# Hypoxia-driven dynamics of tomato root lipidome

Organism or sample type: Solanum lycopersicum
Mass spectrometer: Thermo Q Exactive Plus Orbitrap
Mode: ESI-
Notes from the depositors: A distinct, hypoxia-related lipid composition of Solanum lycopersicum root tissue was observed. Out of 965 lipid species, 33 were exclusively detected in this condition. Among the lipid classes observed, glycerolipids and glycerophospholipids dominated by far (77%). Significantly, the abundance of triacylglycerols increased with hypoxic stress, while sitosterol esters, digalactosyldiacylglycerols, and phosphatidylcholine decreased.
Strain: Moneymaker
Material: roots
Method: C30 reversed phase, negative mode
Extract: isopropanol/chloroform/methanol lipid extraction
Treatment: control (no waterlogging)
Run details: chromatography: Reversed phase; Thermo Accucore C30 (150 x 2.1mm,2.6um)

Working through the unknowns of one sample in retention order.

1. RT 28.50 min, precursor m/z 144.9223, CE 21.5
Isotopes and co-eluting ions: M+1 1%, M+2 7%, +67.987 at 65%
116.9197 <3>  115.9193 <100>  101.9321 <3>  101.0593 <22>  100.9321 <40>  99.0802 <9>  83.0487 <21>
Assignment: Likely inorganic or metal-containing ion. Estimated probability 0.80.

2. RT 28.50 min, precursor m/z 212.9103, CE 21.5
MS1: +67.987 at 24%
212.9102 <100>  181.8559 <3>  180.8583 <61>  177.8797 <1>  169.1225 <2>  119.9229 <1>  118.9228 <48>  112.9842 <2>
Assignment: Likely inorganic or metal-containing ion. Estimated probability 0.80.

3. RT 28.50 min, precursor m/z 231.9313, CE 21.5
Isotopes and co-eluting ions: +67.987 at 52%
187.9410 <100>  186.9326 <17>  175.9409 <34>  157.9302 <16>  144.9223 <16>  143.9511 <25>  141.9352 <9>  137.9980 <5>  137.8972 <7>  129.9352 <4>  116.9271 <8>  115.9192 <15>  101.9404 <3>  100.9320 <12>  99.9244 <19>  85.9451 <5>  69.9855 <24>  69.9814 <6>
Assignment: Likely inorganic or metal-containing ion. Estimated probability 0.80.

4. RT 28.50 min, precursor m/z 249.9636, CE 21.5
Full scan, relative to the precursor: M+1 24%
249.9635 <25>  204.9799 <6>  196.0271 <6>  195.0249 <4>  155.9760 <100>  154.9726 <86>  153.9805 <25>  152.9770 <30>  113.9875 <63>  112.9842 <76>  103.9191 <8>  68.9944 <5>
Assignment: Likely inorganic or metal-containing ion. Estimated probability 0.80.

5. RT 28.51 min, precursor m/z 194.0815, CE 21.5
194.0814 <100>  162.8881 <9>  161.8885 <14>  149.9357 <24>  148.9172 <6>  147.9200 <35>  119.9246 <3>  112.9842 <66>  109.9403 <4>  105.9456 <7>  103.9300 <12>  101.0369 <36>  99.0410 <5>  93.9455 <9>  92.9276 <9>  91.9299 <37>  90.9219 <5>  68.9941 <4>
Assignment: Likely inorganic or metal-containing ion. Estimated probability 0.80. The spectrum may be mixed.

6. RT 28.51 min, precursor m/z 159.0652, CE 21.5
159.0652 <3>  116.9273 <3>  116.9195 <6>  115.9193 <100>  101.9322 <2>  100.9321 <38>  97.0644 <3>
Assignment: Likely inorganic or metal-containing ion. Estimated probability 0.80. The spectrum may be mixed.

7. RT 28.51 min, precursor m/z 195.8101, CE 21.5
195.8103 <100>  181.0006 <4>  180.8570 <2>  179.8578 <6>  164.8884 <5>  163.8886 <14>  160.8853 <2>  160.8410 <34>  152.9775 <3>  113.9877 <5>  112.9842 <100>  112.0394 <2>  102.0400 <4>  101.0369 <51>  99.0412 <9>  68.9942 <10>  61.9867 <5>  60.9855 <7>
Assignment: Likely inorganic or metal-containing ion. Estimated probability 0.80.

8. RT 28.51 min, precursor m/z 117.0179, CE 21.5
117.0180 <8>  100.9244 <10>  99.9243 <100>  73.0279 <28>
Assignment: Likely inorganic or metal-containing ion. Estimated probability 0.80. The spectrum may be mixed.

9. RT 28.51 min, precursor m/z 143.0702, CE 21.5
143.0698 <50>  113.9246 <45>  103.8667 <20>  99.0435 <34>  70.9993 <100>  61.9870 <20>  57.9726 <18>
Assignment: Likely inorganic or metal-containing ion. This scan alone may not settle the call. Estimated probability 0.78. The spectrum may be mixed.

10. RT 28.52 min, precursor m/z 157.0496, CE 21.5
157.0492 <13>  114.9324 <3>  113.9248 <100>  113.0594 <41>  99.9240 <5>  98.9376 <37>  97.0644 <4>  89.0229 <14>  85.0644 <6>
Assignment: Likely inorganic or metal-containing ion. This scan alone may not settle the call. Estimated probability 0.78. The spectrum may be mixed.

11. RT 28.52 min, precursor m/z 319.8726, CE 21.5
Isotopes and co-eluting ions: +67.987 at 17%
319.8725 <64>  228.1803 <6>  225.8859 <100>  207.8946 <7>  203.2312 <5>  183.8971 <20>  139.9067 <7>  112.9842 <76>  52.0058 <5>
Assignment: Likely inorganic or metal-containing ion. Estimated probability 0.80.

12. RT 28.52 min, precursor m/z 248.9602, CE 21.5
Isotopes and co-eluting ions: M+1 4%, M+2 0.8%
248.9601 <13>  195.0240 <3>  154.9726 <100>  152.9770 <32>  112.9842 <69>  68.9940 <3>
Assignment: Likely inorganic or metal-containing ion. Estimated probability 0.80.

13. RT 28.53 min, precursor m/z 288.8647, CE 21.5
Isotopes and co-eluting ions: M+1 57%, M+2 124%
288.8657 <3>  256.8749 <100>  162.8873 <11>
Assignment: Likely inorganic or metal-containing ion. This scan alone may not settle the call. Estimated probability 0.78.

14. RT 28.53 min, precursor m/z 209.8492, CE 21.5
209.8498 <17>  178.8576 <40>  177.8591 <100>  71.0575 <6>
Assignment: Likely inorganic or metal-containing ion. Estimated probability 0.80.

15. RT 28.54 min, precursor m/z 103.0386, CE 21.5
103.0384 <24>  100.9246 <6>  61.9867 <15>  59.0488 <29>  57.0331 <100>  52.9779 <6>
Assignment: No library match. No formula scored well. Neutral losses: CO2 to 59.0488, CH2O2 to 57.0331.

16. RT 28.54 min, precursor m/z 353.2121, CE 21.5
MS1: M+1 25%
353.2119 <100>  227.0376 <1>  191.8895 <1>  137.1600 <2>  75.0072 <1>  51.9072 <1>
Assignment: Ion formula probably C23H29O3-.

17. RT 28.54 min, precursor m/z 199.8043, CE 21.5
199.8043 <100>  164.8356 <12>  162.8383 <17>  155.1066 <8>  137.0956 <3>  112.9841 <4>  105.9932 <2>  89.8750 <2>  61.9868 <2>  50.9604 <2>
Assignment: Likely inorganic or metal-containing ion. Estimated probability 0.80.

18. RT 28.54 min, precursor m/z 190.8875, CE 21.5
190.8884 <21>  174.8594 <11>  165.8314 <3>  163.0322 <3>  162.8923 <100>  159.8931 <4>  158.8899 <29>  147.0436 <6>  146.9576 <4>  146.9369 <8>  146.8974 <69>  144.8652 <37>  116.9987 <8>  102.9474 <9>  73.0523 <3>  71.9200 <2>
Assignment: Likely inorganic or metal-containing ion. Estimated probability 0.80. The spectrum may be mixed.

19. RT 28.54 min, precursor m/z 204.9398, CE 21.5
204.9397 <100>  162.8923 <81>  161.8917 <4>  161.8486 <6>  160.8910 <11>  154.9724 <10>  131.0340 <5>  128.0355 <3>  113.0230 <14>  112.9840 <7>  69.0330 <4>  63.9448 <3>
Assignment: Likely inorganic or metal-containing ion. Estimated probability 0.80.

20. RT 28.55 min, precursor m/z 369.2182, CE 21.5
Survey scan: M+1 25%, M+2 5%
341.8832 <5>  295.1813 <100>(C19H23N2O- (C3H6O2 lost))  233.1654 <66>(C14H21N2O-)  232.9860 <18>  70.8770 <4>  53.0020 <4>
Assignment: Ion formula probably C22H29N2O3-. This scan alone may not settle the call. Estimated probability 0.72.

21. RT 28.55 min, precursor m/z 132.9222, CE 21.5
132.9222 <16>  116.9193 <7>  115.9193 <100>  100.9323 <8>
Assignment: Likely inorganic or metal-containing ion. This scan alone may not settle the call. Estimated probability 0.78.

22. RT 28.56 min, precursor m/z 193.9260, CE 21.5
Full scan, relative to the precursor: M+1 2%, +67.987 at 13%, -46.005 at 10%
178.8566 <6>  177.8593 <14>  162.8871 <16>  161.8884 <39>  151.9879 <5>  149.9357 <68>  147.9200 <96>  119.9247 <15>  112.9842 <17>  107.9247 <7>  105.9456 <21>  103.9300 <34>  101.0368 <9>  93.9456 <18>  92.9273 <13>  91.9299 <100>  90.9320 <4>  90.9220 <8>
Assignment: Likely inorganic or metal-containing ion. Estimated probability 0.80.

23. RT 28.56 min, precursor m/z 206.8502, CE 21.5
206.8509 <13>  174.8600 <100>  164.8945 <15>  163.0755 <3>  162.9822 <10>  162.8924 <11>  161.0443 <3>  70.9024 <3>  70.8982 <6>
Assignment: Likely inorganic or metal-containing ion. Estimated probability 0.80. The spectrum may be mixed.

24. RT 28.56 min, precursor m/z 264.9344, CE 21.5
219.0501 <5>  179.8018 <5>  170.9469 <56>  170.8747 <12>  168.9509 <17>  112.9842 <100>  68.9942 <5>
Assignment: Likely inorganic or metal-containing ion. Estimated probability 0.80.

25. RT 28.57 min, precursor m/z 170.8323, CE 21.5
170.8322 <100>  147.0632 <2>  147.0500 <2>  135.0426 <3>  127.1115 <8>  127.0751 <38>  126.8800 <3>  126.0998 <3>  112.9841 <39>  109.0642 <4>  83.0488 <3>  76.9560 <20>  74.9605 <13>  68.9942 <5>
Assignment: Likely inorganic or metal-containing ion. Estimated probability 0.80. The spectrum may be mixed.
